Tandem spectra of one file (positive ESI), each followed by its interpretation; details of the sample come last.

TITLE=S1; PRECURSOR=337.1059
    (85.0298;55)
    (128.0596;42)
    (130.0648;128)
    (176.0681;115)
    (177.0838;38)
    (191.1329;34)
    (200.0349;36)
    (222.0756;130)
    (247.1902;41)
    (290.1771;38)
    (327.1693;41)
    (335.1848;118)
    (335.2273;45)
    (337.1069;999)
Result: Tentative composition C18H18NaO5+. This ion alone may not settle the call. It comes off at 3.4 min.

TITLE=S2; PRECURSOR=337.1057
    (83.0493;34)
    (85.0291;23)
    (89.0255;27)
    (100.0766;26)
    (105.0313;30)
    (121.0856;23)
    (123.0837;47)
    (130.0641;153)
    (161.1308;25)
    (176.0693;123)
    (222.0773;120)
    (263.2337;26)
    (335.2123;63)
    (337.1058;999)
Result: Ion formula C18H18NaO5+; adduct and structure open. This ion alone may not settle the call. It comes off at 3.5 min.

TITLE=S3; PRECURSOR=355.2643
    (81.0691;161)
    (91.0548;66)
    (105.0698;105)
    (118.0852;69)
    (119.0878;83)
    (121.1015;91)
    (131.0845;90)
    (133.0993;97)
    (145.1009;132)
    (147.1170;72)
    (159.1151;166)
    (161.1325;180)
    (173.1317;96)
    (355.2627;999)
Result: Ion formula C24H35O2+; adduct and structure open. It comes off at 3.6 min.

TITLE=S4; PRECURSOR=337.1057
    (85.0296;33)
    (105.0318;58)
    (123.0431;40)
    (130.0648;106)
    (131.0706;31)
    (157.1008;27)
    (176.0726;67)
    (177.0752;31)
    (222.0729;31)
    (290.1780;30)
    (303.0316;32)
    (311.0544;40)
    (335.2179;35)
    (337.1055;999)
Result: Tentative composition C18H18NaO5+. A better scan would help confirm this. It comes off at 3.6 min.

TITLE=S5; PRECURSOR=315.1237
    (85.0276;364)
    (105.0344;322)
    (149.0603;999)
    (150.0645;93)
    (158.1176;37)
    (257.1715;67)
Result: [M+H]+ of C18H18O5; best candidate, uncertain: Diethylene glycol dibenzoate, O=C(OCCOCCOC(=O)c1ccccc1)c1ccccc1. A better scan would help confirm this. (p = 0.58). It comes off at 3.6 min.
Annotated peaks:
85.0276: C4H5O2+
105.0344: C7H5O+
149.0603: C9H9O2+ loss of C9H10O3
Candidates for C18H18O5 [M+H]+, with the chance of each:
Diethylene glycol dibenzoate, O=C(OCCOCCOC(=O)c1ccccc1)c1ccccc1 58%
none of these 42%

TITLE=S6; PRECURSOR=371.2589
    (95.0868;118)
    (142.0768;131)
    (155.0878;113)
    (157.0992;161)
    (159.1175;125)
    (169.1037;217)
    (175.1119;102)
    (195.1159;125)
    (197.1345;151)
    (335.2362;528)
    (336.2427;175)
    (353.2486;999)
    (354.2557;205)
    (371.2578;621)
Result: Ion formula C24H35O3+; adduct and structure open. A better scan would help confirm this. (p = 0.98). It comes off at 3.7 min.
Annotated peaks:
142.0768: C11H10+•
159.1175: C12H15+
175.1119: C12H15O+ loss of C12H20O2
335.2362: C24H31O+ loss of 2 H2O
353.2486: C24H33O2+ loss of H2O
354.2557: C24H34O2+•
371.2578: precursor

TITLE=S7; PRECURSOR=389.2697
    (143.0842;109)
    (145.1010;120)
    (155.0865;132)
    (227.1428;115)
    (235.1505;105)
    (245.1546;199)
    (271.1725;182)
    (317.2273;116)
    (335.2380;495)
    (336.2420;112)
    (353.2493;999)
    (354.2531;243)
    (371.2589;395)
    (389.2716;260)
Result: Ion formula C24H37O4+; adduct and structure open. It comes off at 3.7 min.

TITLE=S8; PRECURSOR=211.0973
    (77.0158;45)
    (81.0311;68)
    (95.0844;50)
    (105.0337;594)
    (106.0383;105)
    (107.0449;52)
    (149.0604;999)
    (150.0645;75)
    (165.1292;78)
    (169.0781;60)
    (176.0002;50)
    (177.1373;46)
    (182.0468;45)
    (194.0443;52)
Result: Likely formula C11H14O4 ([M+H]+, ion C11H15O4+). A better scan would help confirm this. (p = 0.74). It comes off at 3.7 min.
Annotated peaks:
105.0337: C7H5O+ loss of C4H10O3
149.0604: C9H9O2+ loss of C2H6O2
Candidates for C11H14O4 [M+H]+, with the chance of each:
2-(2-Hydroxyethoxy)ethyl benzoate, O=C(OCCOCCO)c1ccccc1 13%
none of these 87%

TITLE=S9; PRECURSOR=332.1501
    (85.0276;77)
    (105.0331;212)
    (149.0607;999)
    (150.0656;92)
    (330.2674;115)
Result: Ion formula C18H22NO5+; adduct and structure open. A better scan would help confirm this. (p = 0.95). It comes off at 3.7 min.
Annotated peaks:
85.0276: C4H5O2+
105.0331: C7H5O+
149.0607: C9H9O2+ loss of C9H13NO3

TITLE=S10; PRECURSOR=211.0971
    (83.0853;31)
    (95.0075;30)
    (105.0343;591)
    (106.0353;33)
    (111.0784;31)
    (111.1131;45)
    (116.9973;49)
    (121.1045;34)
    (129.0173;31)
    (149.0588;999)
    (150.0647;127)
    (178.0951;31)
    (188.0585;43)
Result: Ion formula C11H15O4+; adduct and structure open. A better scan would help confirm this. It comes off at 3.8 min.

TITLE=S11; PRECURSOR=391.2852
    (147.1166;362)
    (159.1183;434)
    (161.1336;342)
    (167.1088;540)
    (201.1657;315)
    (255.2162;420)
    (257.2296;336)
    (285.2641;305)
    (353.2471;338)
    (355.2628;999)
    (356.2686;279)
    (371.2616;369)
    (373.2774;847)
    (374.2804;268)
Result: Ion formula C24H39O4+; adduct and structure open. It comes off at 3.8 min.

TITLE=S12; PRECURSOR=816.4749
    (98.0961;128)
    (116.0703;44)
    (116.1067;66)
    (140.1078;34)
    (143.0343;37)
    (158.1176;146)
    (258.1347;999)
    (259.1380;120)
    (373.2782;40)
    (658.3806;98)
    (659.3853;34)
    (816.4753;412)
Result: Low-mass fragments fit 158.1176 C8H16NO2+, 98.0961 C6H12N+. Formula: undetermined. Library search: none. It comes off at 3.8 min.

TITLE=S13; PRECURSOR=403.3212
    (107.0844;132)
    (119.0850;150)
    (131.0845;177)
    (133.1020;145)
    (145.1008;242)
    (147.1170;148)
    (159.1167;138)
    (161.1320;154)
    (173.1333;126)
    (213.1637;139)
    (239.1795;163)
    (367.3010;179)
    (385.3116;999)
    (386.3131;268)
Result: [M+H-2H2O]+ of C26H46O5; a weak lead is CC(CCC(O)CCO)C1CCC2C3C(O)CC4CC(O)CCC4(C)C3CC(O)C12C or something close to it. (p = 0.63). It comes off at 3.8 min.
Annotated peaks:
119.0850: C9H11+
133.1020: C10H13+
145.1008: C11H13+
147.1170: C11H15+
159.1167: C12H15+
161.1320: C12H17+
173.1333: C13H17+
213.1637: C16H21+ loss of C10H22O3
367.3010: C26H39O+ loss of 2 H2O
385.3116: C26H41O2+ loss of H2O

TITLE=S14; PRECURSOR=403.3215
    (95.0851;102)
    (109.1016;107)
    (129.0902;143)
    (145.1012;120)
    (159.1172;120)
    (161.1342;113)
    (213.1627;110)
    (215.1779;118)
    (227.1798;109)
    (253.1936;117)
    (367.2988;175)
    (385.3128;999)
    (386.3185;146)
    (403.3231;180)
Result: Ion formula C26H43O3+; adduct and structure open. A better scan would help confirm this. It comes off at 3.8 min.

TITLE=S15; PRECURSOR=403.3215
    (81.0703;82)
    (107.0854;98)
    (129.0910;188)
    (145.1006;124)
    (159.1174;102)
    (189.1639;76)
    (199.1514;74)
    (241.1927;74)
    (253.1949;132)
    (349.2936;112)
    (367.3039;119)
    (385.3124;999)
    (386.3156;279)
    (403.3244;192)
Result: Ion formula C26H43O3+; adduct and structure open. A better scan would help confirm this. It comes off at 3.8 min.

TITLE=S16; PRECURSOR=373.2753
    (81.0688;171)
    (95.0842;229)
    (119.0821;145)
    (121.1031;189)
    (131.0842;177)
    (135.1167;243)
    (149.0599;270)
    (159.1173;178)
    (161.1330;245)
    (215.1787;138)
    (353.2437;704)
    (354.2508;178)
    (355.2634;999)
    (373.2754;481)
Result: Ion formula C24H37O3+; adduct and structure open. It comes off at 3.8 min.

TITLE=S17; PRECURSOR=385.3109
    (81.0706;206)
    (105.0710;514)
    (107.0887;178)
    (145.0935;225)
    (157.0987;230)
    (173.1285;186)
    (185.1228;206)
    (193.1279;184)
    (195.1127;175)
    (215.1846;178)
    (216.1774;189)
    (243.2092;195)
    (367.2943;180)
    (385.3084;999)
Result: Tentative composition C26H41O2+. Some main peaks are unassigned, so the spectrum may be mixed. It comes off at 3.8 min.

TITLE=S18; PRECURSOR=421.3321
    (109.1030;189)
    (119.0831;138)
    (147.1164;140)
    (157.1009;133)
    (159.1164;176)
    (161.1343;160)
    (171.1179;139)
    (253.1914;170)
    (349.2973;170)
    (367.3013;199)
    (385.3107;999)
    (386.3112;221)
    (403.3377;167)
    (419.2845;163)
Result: [M+H]+ of C26H44O4; a weak lead is Obeticholic acid, CCC1C(O)C2C3CCC(C(C)CCC(=O)O)C3(C)CCC2C2(C)CCC(O)CC12 or something close to it. (p = 0.53). It comes off at 3.8 min.
Annotated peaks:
147.1164: C11H15+
157.1009: C12H13+
159.1164: C12H15+
171.1179: C13H15+
385.3107: C26H41O2+ loss of 2 H2O
Candidates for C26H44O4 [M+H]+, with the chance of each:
Obeticholic acid, CCC1C(O)C2C3CCC(C(C)CCC(=O)O)C3(C)CCC2C2(C)CCC(O)CC12 40%
CCC1(O)CC2CC(O)CCC2(C)C2CCC3(C)C(C(C)CCC(=O)O)CCC3C21 8%
CC(CC(C)C1CCC2C3C(O)C(C)C4CC(O)CCC4(C)C3CCC12C)C(=O)O 5%
none of these 47%

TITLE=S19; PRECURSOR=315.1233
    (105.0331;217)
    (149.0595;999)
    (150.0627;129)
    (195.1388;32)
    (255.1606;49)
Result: [M+H]+ of C18H18O5; a weak lead is Diethylene glycol dibenzoate, O=C(OCCOCCOC(=O)c1ccccc1)c1ccccc1 or something close to it. A better scan would help confirm this. (p = 0.69). It comes off at 3.8 min.
Annotated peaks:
105.0331: C7H5O+
149.0595: C9H9O2+ loss of C9H10O3
Candidates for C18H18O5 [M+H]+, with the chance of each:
Diethylene glycol dibenzoate, O=C(OCCOCCOC(=O)c1ccccc1)c1ccccc1 40%
none of these 60%

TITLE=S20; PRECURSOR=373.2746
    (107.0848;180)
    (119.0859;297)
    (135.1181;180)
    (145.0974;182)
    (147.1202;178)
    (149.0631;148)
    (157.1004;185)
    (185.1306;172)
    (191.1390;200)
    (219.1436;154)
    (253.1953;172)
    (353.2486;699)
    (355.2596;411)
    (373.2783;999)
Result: Low-mass fragments fit 145.0974 C6H13N2O2+, 119.0859 C9H11+. Formula: undetermined. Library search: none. It comes off at 3.8 min.

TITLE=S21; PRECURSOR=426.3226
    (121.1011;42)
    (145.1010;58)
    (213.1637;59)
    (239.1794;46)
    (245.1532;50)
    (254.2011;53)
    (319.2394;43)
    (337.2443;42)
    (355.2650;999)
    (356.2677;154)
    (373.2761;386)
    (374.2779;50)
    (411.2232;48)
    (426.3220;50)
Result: Tentative composition C24H44NO5+. This ion alone may not settle the call. It comes off at 3.9 min.

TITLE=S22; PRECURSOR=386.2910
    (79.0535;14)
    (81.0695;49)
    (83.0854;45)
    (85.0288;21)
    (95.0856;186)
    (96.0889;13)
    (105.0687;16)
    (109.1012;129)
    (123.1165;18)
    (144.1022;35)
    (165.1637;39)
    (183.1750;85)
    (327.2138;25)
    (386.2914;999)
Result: Likely formula C21H39NO5 ([M+H]+, ion C21H40NO5+). (p = 0.84). It comes off at 3.9 min.
Annotated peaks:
79.0535: C6H7+
81.0695: C6H9+
83.0854: C6H11+
85.0288: C4H5O2+
95.0856: C7H11+
109.1012: C8H13+
123.1165: C9H15+
144.1022: C7H14NO2+
165.1637: C12H21+
183.1750: C12H23O+
386.2914: precursor

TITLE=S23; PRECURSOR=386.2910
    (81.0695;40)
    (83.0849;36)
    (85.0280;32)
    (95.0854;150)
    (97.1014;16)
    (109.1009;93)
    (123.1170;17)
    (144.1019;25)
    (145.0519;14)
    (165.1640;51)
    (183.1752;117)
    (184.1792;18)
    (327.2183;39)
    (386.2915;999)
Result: Likely formula C21H39NO5 ([M+H]+, ion C21H40NO5+). (p = 0.84). It comes off at 4.0 min.
Annotated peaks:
81.0695: C6H9+
83.0849: C6H11+
85.0280: C4H5O2+
95.0854: C7H11+
97.1014: C7H13+
109.1009: C8H13+
123.1170: C9H15+
144.1019: C7H14NO2+
165.1640: C12H21+
183.1752: C12H23O+
386.2915: precursor

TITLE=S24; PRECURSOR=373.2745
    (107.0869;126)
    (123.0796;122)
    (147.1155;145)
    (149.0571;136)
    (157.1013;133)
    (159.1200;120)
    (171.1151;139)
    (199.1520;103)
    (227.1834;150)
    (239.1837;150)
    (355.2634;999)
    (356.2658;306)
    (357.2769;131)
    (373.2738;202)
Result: Ion formula C24H37O3+; adduct and structure open. It comes off at 4.0 min.

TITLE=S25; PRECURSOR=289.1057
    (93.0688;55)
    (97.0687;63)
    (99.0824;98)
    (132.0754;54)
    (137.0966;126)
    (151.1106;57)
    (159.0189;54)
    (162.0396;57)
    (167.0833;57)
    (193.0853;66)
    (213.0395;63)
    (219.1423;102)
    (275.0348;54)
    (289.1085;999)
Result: Low-mass fragments fit 137.0966 C9H13O+. Formula: undetermined. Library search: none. It comes off at 4.0 min.

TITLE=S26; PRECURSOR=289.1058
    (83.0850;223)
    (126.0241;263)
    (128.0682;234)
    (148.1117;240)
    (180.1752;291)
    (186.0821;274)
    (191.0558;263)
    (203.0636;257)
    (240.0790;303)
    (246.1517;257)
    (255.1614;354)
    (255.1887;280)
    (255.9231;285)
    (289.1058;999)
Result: Tentative composition C14H18NaO5+. This ion alone may not settle the call. Some main peaks are unassigned, so the spectrum may be mixed. It comes off at 4.0 min.

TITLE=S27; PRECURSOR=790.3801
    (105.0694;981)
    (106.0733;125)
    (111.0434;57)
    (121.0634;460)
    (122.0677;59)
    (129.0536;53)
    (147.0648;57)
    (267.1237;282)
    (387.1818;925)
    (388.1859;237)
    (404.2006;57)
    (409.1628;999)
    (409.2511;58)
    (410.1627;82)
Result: Tentative composition C44H56NO12+. This ion alone may not settle the call. (p = 0.67). It comes off at 4.0 min.
Annotated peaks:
105.0694: C8H9+
111.0434: C6H7O2+
147.0648: C6H11O4+
267.1237: C14H19O5+
387.1818: C22H27O6+
404.2006: C29H26NO+

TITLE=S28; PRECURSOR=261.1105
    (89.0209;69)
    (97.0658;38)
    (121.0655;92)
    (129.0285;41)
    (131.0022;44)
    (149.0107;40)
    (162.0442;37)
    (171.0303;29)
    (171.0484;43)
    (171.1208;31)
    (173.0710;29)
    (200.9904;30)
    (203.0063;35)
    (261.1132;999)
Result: Low-mass fragments fit 121.0655 C8H9O+. Formula: undetermined. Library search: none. It comes off at 4.1 min.

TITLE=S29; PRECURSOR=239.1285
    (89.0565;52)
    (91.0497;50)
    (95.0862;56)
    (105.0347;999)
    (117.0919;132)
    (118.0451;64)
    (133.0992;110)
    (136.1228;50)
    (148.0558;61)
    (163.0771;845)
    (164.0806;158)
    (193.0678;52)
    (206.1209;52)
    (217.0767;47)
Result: Ion formula C13H19O4+; adduct and structure open. A better scan would help confirm this. It comes off at 4.1 min.

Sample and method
Source: Homo sapiens
Acquired on: maXis
Preparation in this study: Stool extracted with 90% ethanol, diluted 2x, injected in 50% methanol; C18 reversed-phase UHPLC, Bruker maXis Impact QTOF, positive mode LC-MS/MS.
Material: stool
Extract: 90% ethanol
Treatment: antibiotic use: <1 week
Cesarean delivery: No
Clinical group: rotavirus vaccine responder
Dataset: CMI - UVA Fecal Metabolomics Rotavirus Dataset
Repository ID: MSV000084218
